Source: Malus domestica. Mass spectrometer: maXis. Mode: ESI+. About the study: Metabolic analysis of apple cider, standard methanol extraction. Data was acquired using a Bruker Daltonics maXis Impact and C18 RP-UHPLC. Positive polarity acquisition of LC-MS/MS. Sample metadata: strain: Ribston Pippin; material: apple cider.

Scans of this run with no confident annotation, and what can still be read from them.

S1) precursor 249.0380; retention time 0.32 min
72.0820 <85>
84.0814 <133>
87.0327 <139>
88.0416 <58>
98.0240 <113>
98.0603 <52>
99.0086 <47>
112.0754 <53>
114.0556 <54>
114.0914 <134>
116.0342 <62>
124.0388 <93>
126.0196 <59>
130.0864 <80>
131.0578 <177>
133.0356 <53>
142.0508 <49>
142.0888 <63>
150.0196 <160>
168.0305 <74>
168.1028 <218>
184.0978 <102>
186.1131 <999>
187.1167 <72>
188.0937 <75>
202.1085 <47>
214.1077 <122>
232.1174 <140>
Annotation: Fragments with one fitting formula: 126.0196 C5H4NO3+, 116.0342 C4H6NO3+, 114.0556 C5H8NO2+, 98.0603 C5H8NO+, 98.0240 C4H4NO2+.

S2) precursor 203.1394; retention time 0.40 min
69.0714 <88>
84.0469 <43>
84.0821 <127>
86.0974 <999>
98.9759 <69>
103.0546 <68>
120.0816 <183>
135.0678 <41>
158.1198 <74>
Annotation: Ion C9H19N2O3+, likely [M+H]+ of C9H18N2O3; structure open. Class: Carboxylic acids and derivatives.
Peaks:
- 84.0821: C5H10N+ (C4H9NO3 lost)
- 86.0974: C5H12N+ (C4H7NO3 lost)
- 103.0546: C8H7+ (CH12N2O3 lost)
- 120.0816: C8H10N+ (CH9NO3 lost)

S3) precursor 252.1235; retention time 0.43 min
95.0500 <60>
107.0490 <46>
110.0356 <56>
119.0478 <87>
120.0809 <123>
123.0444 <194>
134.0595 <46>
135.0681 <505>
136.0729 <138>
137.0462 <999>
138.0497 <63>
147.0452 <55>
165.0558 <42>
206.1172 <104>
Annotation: Ion C13H18NO4+, likely [M+H]+ of C13H17NO4; structure open.

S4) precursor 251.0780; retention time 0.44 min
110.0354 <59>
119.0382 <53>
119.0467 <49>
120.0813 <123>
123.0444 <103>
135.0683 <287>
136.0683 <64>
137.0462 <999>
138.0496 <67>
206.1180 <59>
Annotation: Ion C10H11N4O4+, likely [M+H]+ of C10H10N4O4; structure open.
Possible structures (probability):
- Allopurinol riboside, OCC1OC(n2ncc3c(O)ncnc32)C(O)C1O as [M+H-H2O]+: 0.09
- O=c1[nH]cnc2c1ncn2C1OC(CO)=CC1O as [M+H]+: 0.04
- none of these: 0.87
Peaks:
- 110.0354: C4H4N3O+ (C6H7NO3 lost)
- 120.0813: C8H10N+ (C2HN3O4 lost)
- 123.0444: C7H7O2+ (C3H4N4O2 lost)
- 135.0683: C8H9NO+•
- 137.0462: C5H5N4O+ (C5H6O3 lost)

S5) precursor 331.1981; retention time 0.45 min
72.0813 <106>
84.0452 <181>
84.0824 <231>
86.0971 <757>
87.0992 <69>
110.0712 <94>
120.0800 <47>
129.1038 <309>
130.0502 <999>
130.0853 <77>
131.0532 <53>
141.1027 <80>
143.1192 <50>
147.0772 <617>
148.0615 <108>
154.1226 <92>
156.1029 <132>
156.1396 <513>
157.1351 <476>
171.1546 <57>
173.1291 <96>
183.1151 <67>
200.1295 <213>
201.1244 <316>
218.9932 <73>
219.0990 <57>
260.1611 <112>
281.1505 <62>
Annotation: Tentative composition C14H27N4O5+.
Peaks:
- 72.0813: C4H10N+
- 84.0452: C4H6NO+
- 86.0971: C5H12N+
- 110.0712: C5H8N3+
- 130.0502: C5H8NO3+
- 141.1027: C7H13N2O+ (C7H14N2O4 lost)
- 143.1192: C7H15N2O+ (C7H12N2O4 lost)
- 147.0772: C5H11N2O3+ (C9H16N2O2 lost)
- 148.0615: C5H10NO4+ (C9H17N3O lost)
- 154.1226: C9H16NO+ (C5H11N3O4 lost)
- 156.1029: C8H14NO2+ (C6H13N3O3 lost)
- 156.1396: C9H18NO+ (C5H9N3O4 lost)
- 173.1291: C8H17N2O2+ (C6H10N2O3 lost)
- 200.1295: C10H18NO3+ (C4H9N3O2 lost)
- 201.1244: C9H17N2O3+ (C5H10N2O2 lost)
- 219.0990: C8H15N2O5+ (C6H12N2 lost)
- 260.1611: C11H22N3O4+ (C3H5NO lost)

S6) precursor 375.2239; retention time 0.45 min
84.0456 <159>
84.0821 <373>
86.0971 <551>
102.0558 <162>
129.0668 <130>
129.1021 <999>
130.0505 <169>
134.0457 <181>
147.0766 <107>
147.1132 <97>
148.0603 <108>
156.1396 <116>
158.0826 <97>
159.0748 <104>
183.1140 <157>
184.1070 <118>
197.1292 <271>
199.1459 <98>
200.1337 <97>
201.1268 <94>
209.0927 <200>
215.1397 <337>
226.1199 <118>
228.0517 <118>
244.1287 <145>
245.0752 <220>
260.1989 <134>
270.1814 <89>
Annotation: Tentative composition C16H31N4O6+. A better scan would help confirm this.
Peaks:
- 84.0456: C4H6NO+
- 86.0971: C5H12N+
- 102.0558: C4H8NO2+
- 129.0668: C5H9N2O2+
- 129.1021: C6H13N2O+
- 130.0505: C5H8NO3+
- 134.0457: C4H8NO4+
- 147.0766: C5H11N2O3+
- 147.1132: C6H15N2O2+
- 148.0603: C5H10NO4+
- 156.1396: C9H18NO+
- 158.0826: C7H12NO3+
- 183.1140: C9H15N2O2+ (C7H16N2O4 lost)
- 197.1292: C10H17N2O2+ (C6H14N2O4 lost)
- 215.1397: C10H19N2O3+ (C6H12N2O3 lost)
- 226.1199: C10H16N3O3+ (C6H15NO3 lost)
- 270.1814: C13H24N3O3+ (C3H7NO3 lost)

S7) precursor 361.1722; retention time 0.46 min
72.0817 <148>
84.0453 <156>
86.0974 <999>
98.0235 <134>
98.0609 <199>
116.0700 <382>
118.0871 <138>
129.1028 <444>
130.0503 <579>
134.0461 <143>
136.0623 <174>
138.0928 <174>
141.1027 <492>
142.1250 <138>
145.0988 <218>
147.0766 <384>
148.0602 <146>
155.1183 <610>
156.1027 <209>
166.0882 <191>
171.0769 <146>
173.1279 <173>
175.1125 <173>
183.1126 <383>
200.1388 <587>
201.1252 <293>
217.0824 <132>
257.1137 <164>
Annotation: Tentative composition C14H25N4O7+. The call may need more than this one scan.
Peaks:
- 72.0817: C4H10N+
- 84.0453: C4H6NO+
- 86.0974: C5H12N+
- 98.0235: C4H4NO2+
- 98.0609: C5H8NO+
- 118.0871: C5H12NO2+
- 129.1028: C6H13N2O+
- 130.0503: C5H8NO3+
- 134.0461: C4H8NO4+
- 138.0928: C8H12NO+
- 141.1027: C7H13N2O+
- 147.0766: C5H11N2O3+
- 148.0602: C5H10NO4+
- 155.1183: C8H15N2O+
- 156.1027: C8H14NO2+
- 171.0769: C7H11N2O3+ (C7H14N2O4 lost)
- 175.1125: C12H15O+ (C2H10N4O6 lost)
- 183.1126: C9H15N2O2+ (C5H10N2O5 lost)
- 217.0824: C8H13N2O5+ (C6H12N2O2 lost)
- 257.1137: C11H17N2O5+ (C3H8N2O2 lost)

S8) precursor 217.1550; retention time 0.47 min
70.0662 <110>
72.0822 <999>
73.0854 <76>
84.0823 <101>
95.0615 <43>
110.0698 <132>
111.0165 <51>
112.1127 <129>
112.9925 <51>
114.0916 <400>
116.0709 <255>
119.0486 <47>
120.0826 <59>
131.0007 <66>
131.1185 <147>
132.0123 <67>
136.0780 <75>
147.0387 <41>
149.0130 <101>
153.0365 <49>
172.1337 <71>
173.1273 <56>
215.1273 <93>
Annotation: Composition C10H21N2O3+; not identified further. A better scan would help confirm this.

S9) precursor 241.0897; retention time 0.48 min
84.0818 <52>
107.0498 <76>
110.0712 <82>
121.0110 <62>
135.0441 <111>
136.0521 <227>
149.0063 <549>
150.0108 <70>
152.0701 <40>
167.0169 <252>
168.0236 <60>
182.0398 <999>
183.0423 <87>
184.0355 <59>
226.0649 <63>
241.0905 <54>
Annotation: Tentative formulas, best first: C12H17O3S+ 0.25. Fragments with one fitting formula: 110.0712 C5H8N3+, 107.0498 C7H7O+.

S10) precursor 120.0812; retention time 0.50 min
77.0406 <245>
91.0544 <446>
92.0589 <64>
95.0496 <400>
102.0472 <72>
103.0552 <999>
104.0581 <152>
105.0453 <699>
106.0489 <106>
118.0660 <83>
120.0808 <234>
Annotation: Composition C8H10N+; not identified further. May be an in-source fragment.

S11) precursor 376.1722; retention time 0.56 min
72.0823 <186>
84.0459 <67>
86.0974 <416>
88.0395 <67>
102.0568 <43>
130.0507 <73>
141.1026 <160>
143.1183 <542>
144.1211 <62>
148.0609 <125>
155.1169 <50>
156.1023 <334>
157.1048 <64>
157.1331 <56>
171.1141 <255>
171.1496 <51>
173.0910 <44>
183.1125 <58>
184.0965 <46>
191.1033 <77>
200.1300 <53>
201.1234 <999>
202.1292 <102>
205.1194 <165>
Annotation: Ion C15H26N3O8+, likely [M+H]+ of C15H25N3O8; structure open. Class: Polypeptides.
Possible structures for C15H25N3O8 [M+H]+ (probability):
- Asp-Ile-Glu, CCC(C)C(NC(=O)C(N)CC(=O)O)C(=O)NC(CCC(=O)O)C(=O)O: 0.15
- Asp-Leu-Glu, CC(C)CC(NC(=O)C(N)CC(=O)O)C(=O)NC(CCC(=O)O)C(=O)O: 0.04
- none of these: 0.81
Peaks:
- 86.0974: C5H12N+
- 88.0395: C3H6NO2+
- 130.0507: C5H8NO3+
- 141.1026: C7H13N2O+
- 143.1183: C7H15N2O+
- 148.0609: C5H10NO4+
- 156.1023: C8H14NO2+
- 171.1141: C8H15N2O2+
- 171.1496: C9H19N2O+
- 183.1125: C9H15N2O2+ (C6H11NO6 lost)
- 191.1033: C7H15N2O4+ (C8H11NO4 lost)
- 201.1234: C9H17N2O3+ (C6H9NO5 lost)
- 205.1194: C8H17N2O4+ (C7H9NO4 lost)

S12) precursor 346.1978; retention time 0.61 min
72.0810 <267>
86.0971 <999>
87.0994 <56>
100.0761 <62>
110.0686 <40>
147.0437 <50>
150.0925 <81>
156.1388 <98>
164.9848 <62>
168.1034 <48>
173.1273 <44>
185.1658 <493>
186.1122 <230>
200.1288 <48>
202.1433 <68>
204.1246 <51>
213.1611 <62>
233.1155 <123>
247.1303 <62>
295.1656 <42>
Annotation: [M+H]+ of C15H27N3O6; a weak lead is Leu-Asp-Val, CC(C)CC(N)C(=O)NC(CC(=O)O)C(=O)NC(C(=O)O)C(C)C or something close to it.
Peaks:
- 72.0810: C4H10N+
- 86.0971: C5H12N+
- 100.0761: C5H10NO+
- 147.0437: C9H7O2+ (C6H21N3O4 lost)
- 150.0925: C9H12NO+ (C6H16N2O5 lost)
- 156.1388: C9H18NO+ (C6H10N2O5 lost)
- 168.1034: C9H14NO2+ (C6H14N2O4 lost)
- 185.1658: C10H21N2O+ (C5H7NO5 lost)
- 186.1122: C9H16NO3+ (C6H12N2O3 lost)
- 200.1288: C10H18NO3+ (C5H10N2O3 lost)
- 204.1246: C9H18NO4+ (C6H10N2O2 lost)
- 213.1611: C11H21N2O2+ (C4H7NO4 lost)
- 247.1303: C10H19N2O5+ (C5H9NO lost)

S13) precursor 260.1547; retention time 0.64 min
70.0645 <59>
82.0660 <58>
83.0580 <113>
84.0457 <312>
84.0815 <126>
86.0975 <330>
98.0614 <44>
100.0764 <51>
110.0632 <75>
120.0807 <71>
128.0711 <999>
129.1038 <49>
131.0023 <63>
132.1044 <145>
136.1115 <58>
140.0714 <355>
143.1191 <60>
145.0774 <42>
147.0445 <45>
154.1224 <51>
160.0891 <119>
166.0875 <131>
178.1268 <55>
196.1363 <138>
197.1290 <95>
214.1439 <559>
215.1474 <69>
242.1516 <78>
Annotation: Fragments with one fitting formula: 100.0764 C5H10NO+, 84.0815 C5H10N+, 82.0660 C5H8N+.

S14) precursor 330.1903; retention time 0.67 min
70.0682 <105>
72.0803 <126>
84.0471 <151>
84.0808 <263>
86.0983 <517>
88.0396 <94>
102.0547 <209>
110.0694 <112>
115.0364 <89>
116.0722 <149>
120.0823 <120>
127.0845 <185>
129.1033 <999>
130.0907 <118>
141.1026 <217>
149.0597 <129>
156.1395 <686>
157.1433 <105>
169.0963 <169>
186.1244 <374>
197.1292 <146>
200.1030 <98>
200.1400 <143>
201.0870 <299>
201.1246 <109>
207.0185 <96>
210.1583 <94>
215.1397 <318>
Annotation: Tentative composition C16H28NO6+. The call may need more than this one scan. Some main peaks are unassigned, so the spectrum may be mixed.

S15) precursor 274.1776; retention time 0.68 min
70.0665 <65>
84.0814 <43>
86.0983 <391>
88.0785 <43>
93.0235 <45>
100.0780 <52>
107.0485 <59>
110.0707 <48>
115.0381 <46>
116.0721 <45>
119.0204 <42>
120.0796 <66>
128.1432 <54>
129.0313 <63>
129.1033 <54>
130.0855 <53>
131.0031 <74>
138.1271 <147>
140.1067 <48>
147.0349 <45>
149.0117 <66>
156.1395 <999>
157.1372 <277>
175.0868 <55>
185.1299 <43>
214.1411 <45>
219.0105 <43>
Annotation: Fragments with one fitting formula: 156.1395 C9H18NO+, 129.1033 C6H13N2O+, 128.1432 C8H18N+.

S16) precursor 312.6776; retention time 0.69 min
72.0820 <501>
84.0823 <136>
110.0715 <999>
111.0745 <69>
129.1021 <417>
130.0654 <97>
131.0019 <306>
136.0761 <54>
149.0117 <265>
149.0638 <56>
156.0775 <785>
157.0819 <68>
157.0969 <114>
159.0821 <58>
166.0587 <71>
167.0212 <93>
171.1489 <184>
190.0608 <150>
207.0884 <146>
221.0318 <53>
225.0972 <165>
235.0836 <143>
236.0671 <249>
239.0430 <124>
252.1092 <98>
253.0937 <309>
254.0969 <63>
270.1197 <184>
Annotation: Fragments with one fitting formula: 110.0715 C5H8N3+. Possible markers: 110.0715 (histidine immonium).

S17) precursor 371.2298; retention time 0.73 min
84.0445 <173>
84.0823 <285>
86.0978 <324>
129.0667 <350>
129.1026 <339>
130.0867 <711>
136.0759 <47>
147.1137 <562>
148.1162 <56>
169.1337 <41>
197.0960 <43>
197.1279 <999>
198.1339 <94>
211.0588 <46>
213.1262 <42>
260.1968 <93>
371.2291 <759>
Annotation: Composition C17H31N4O5+; not identified further. Class: Polypeptides.
Possible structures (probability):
- Pyroglutamylisoleucyllysine, CCC(C)C(NC(=O)C1CCC(=O)N1)C(=O)NC(CCCCN)C(=O)O as [M+H]+: 0.21
- PyroGlu-Leu-Lys, CC(C)CC(NC(=O)C1CCC(=O)N1)C(=O)NC(CCCCN)C(=O)O as [M+H]+: 0.07
- glutamylisoleucyllysine, CCC(C)C(NC(=O)C(N)CCC(=O)O)C(=O)NC(CCCCN)C(=O)O as [M+H-H2O]+: 0.04
- glutamylleucyllysine, CC(C)CC(NC(=O)C(N)CCC(=O)O)C(=O)NC(CCCCN)C(=O)O as [M+H-H2O]+: 0.04
- none of these: 0.64
Peaks:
- 84.0445: C4H6NO+
- 129.0667: C5H9N2O2+
- 129.1026: C6H13N2O+
- 130.0867: C6H12NO2+
- 136.0759: C8H10NO+
- 147.1137: C6H15N2O2+
- 169.1337: C9H17N2O+
- 197.0960: C14H13O+ (C3H18N4O4 lost)
- 260.1968: C12H26N3O3+ (C5H5NO2 lost)
- 371.2291: C17H31N4O5+ (precursor)

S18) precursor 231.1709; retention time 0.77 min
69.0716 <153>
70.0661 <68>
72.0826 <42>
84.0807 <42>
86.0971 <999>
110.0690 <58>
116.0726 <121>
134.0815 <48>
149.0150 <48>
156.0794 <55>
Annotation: [M+H]+ of C11H22N2O3; a weak lead is H-Ile-Val-OH, CCC(C)C(N)C(=O)NC(C(=O)O)C(C)C or something close to it. Class: Carboxylic acids and derivatives.
Possible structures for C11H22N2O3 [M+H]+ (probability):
- H-Ile-Val-OH, CCC(C)C(N)C(=O)NC(C(=O)O)C(C)C: 0.50
- Leucylvaline, CC(C)CC(N)C(=O)NC(C(=O)O)C(C)C: 0.06
- none of these: 0.44
Peaks:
- 70.0661: C4H8N+ (C7H15NO3 lost)
- 84.0807: C5H10N+ (C6H13NO3 lost)
- 86.0971: C5H12N+ (C6H11NO3 lost)
- 134.0815: C5H12NO3+ (C6H11N lost)

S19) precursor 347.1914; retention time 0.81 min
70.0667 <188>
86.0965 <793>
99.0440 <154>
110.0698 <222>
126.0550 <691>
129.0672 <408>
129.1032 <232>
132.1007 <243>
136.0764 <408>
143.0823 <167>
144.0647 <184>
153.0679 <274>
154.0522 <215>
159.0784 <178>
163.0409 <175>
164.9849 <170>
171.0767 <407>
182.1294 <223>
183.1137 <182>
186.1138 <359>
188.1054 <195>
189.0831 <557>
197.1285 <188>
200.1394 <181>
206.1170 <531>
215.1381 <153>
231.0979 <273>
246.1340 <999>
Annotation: Fragments with one fitting formula: 171.0767 C7H11N2O3+, 143.0823 C6H11N2O2+, 136.0764 C8H10NO+, 129.1032 C6H13N2O+, 86.0965 C5H12N+. Possible markers: 136.0764 (tyrosine immonium), 86.0965 (leucine or isoleucine immonium).
